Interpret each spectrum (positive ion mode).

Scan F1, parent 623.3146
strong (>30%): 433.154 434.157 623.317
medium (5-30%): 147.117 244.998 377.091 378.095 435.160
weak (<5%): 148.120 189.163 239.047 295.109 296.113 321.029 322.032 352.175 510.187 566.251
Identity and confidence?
Ion formula probably C33H51O7P2+. The selected precursor is its M+2 isotope peak. RT 753 s.

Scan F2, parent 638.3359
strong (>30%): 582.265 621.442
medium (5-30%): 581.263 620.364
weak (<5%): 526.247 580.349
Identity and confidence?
Ion formula probably C33H54NO7P2+. This ion alone may not settle the call. Much of the strong signal is not assigned to this ion. RT 758 s.

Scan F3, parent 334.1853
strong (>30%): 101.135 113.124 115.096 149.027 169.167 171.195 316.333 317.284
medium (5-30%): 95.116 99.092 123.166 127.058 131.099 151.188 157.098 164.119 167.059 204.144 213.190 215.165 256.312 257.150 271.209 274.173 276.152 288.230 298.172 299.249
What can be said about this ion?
Ion formula probably C15H28NO7+. This scan alone may not settle the call. Much of the strong signal is not assigned to this ion. RT 762 s.

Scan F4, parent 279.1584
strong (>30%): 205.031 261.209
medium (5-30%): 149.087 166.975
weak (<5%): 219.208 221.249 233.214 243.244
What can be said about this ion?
The ion is C16H23O4+. This scan alone may not settle the call. Much of the strong signal is not assigned to this ion. RT 769 s.

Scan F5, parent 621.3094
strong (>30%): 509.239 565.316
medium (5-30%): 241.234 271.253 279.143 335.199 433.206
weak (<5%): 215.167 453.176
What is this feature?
The ion is C33H51O7P2+. This scan alone may not settle the call. RT 769 s.

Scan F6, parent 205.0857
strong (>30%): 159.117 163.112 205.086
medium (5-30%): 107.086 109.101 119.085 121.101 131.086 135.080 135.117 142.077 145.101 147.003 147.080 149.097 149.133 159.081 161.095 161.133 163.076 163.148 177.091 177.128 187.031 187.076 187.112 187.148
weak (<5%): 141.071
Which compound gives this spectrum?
Ion formula probably C12H13O3+. This scan alone may not settle the call. RT 772 s.

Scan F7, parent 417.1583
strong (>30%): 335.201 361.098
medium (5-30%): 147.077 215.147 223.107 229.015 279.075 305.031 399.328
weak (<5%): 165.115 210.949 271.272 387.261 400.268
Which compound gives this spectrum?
Ion formula probably C19H31O6P2+. This scan alone may not settle the call. RT 781 s.

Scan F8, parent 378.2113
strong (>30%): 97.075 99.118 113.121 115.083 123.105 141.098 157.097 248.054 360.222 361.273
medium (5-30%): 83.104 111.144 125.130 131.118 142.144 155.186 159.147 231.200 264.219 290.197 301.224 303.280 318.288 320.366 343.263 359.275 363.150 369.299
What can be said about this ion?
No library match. Formula: undetermined. Fragments with one fitting formula: 157.097 C7H13N2O2+, 131.118 C6H15N2O+. RT 782 s.

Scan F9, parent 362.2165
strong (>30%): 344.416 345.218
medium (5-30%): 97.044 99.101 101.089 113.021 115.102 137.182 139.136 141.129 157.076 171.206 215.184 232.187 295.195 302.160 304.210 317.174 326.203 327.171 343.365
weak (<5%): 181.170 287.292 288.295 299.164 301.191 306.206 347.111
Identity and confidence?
The ion is C17H32NO7+. This scan alone may not settle the call. Much of the strong signal is not assigned to this ion. RT 784 s.

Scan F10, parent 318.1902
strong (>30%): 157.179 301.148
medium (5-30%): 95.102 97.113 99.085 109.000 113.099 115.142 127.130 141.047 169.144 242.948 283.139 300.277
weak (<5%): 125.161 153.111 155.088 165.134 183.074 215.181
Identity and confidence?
The ion is C15H28NO6+. This scan alone may not settle the call. Much of the strong signal is not assigned to this ion. RT 787 s.

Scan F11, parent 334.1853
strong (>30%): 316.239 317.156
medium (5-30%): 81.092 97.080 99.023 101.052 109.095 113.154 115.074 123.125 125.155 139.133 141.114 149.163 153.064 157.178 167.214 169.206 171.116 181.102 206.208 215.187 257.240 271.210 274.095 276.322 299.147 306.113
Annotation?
The ion is C15H28NO7+. This scan alone may not settle the call. Much of the strong signal is not assigned to this ion. RT 789 s.

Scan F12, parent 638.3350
strong (>30%): 582.312 [C30H50NO6P2+ (loss of C3H4O)]
medium (5-30%): 581.353 620.421 621.456
weak (<5%): 508.402 578.362 603.507
Annotation?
Ion formula probably C33H54NO7P2+. This ion alone may not settle the call. RT 800 s.

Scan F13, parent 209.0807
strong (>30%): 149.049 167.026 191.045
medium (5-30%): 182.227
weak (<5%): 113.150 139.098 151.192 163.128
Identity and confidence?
Likely siloxane background ion. RT 803 s.

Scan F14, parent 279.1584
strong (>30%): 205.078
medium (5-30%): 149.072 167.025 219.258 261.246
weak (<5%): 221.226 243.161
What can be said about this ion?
The ion is C16H23O4+. This scan alone may not settle the call. Much of the strong signal is not assigned to this ion. RT 806 s.

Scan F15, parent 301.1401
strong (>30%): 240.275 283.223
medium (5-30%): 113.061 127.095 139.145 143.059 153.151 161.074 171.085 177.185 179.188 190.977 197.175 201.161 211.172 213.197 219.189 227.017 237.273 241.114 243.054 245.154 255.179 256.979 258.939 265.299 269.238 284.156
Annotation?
Ion formula probably C16H22NaO4+. This scan alone may not settle the call. RT 807 s.

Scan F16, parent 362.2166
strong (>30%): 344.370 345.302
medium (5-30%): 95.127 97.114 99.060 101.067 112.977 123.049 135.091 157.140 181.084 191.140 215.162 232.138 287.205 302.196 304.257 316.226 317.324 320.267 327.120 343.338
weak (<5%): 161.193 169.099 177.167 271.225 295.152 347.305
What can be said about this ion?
The ion is C17H32NO7+. This scan alone may not settle the call. Much of the strong signal is not assigned to this ion. RT 811 s.

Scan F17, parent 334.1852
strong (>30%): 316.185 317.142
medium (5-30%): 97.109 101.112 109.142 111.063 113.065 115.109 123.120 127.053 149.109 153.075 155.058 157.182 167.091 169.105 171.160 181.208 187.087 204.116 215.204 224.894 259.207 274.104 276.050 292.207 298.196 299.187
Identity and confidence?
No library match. Formula: undetermined. Fragments with one fitting formula: 171.160 C8H19N4+, 167.091 C6H15O5+. RT 819 s.

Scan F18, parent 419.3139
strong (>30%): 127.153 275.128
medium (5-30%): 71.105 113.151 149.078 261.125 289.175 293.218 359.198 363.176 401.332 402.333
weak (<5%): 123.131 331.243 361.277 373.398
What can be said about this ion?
Ion formula probably C26H43O4+. This scan alone may not settle the call. Much of the strong signal is not assigned to this ion. RT 821 s.

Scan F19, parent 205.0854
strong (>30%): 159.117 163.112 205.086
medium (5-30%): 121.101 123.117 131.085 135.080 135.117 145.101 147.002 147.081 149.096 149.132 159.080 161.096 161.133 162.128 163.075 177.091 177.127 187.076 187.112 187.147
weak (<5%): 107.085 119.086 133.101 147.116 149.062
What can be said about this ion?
Ion formula probably C12H13O3+. This scan alone may not settle the call. RT 830 s.

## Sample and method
Species: Homo sapiens
Acquired on: LTQ Orbitrap Velos
Time: 0 h
Extract: chloroform/methanol lipid phase (MPLEx)
Treatment: Ebola virus infection
Material: hepatocarcinoma cell line cells
Method: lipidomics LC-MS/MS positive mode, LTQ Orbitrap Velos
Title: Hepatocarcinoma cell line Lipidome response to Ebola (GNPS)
Tags: omics, lipidomics, Ebola
